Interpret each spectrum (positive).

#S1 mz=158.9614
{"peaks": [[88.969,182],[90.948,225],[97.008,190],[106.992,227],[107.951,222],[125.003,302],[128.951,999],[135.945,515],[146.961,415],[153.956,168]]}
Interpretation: Probably not a sample metabolite as such: iron adduct ion, FeC3H5NO3+. Estimated probability 0.97. Eluted at 0.5 min.

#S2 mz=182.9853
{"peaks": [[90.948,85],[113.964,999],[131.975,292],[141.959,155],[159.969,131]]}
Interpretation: Reads as inorganic or metal-containing ion. Estimated probability 0.80. Eluted at 0.5 min.

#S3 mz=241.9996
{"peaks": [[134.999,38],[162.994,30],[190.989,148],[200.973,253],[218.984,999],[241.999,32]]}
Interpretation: Reads as inorganic or metal-containing ion. Estimated probability 0.80. Eluted at 0.5 min.

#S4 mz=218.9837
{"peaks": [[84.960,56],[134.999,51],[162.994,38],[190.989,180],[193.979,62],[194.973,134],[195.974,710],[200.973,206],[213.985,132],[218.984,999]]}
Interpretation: Reads as inorganic or metal-containing ion. Estimated probability 0.80. Eluted at 0.6 min.

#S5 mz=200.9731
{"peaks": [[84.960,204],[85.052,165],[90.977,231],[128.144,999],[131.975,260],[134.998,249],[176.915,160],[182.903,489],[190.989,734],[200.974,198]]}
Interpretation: Probably not a sample metabolite as such: calcium adduct ion, CaC8H3NO3+. A better scan would help confirm this. Estimated probability 0.91. Eluted at 0.6 min.

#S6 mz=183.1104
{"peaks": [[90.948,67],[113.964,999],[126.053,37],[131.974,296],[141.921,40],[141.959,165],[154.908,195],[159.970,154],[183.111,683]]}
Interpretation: The ion is C7H16N2NaO2+. This ion alone may not settle the call. Some main peaks are unassigned, so the spectrum may be mixed. Eluted at 0.6 min.

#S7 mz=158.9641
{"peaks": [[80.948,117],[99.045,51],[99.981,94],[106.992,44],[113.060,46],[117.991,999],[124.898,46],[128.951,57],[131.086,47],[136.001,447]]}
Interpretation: Reads as inorganic or metal-containing ion. A better scan would help confirm this. Estimated probability 0.66. Eluted at 0.6 min.

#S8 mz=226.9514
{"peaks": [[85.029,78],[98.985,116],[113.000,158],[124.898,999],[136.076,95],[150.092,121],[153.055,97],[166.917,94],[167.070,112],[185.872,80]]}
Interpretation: Formula: undetermined. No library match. Eluted at 0.6 min.

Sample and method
Source given for the study: environmental samples
Instrument: Q Exactive
Preparation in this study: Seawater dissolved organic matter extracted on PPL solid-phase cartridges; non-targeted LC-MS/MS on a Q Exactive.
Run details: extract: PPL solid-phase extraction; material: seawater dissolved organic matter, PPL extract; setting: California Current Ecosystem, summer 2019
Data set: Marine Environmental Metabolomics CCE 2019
